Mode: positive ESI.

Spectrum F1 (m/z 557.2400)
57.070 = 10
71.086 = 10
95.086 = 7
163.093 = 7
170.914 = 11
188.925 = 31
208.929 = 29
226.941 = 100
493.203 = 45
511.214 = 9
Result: Small ions: 95.086 C7H11+, 71.086 C5H11+, 57.070 C4H9+. No formula scored well. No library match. RT = 6.8 min

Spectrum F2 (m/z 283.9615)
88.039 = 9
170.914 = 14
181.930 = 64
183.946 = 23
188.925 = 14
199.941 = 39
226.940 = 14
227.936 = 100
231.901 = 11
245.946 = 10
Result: Reads as inorganic or metal-containing ion. RT = 6.8 min

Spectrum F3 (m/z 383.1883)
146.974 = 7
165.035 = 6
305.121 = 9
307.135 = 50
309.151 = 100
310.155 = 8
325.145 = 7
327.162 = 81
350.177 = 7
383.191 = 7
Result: Probably not a sample metabolite as such: iron adduct ion, FeC14H37N3O3S+. RT = 7.2 min

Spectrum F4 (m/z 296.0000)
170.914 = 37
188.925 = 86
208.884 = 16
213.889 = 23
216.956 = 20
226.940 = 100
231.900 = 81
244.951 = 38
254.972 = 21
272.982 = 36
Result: Reads as inorganic or metal-containing ion. RT = 7.3 min

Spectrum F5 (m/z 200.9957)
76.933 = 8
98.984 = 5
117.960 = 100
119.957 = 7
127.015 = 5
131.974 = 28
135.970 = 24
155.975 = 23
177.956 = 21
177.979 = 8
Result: Reads as inorganic or metal-containing ion. RT = 7.5 min

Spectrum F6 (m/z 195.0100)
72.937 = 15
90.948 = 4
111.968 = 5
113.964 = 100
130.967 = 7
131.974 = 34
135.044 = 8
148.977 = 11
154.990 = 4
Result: Reads as inorganic or metal-containing ion. RT = 7.6 min

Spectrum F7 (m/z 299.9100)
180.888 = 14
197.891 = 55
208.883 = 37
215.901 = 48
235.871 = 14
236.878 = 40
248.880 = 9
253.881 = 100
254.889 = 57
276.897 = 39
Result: Reads as inorganic or metal-containing ion. RT = 7.6 min

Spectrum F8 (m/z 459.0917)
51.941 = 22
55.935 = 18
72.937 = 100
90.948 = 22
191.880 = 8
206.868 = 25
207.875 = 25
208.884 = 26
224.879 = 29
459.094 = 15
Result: Reads as inorganic or metal-containing ion. RT = 7.8 min

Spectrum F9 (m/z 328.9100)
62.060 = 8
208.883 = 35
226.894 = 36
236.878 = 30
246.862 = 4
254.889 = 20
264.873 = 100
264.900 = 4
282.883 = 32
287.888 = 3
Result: Reads as inorganic or metal-containing ion. RT = 8.0 min

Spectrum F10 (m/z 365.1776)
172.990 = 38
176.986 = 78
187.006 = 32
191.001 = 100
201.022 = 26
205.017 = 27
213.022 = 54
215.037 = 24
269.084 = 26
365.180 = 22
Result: Probably not a sample metabolite as such: calcium adduct ion, CaC14H33N2O4S+. RT = 8.1 min

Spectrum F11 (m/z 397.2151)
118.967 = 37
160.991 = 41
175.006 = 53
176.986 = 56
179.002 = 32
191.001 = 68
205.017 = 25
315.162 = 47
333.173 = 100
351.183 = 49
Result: No formula scored well. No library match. RT = 8.2 min

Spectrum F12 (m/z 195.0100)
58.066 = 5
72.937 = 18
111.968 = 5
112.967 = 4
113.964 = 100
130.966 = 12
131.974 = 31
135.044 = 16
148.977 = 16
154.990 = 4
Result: Reads as inorganic or metal-containing ion. RT = 8.3 min

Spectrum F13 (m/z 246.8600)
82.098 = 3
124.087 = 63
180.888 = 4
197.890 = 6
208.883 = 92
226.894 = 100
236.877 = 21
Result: Reads as inorganic or metal-containing ion. RT = 8.3 min

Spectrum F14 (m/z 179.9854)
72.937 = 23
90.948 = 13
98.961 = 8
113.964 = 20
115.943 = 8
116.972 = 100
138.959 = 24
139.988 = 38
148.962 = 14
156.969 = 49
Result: Probably not a sample metabolite as such: iron adduct ion, FeC5H6N3O+. RT = 8.3 min

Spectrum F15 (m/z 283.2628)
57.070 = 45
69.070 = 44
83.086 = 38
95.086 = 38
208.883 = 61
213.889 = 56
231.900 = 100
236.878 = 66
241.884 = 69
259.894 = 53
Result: Tentative composition C18H35O2+. Much of the strong signal is not assigned to this ion. RT = 8.4 min

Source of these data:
Sample origin: Mus musculus
Mass spectrometer: Q Exactive
Preparation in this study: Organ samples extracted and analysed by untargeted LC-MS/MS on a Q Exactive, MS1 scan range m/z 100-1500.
This injection: sex: female; material: lung
Dataset: ABX 3D Mouse Plates 22-28
MassIVE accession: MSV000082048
